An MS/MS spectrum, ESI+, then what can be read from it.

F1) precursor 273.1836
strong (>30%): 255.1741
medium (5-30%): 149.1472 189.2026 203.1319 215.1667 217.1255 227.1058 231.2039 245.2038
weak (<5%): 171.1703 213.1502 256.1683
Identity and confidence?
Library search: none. No confident formula. RT 9.5 min.

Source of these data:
Organism: Homo sapiens
Acquired on: LTQ Orbitrap Velos
Time: 12 h
Extract: MPLEx chloroform phase (lipids)
Treatment: mock infection
Method: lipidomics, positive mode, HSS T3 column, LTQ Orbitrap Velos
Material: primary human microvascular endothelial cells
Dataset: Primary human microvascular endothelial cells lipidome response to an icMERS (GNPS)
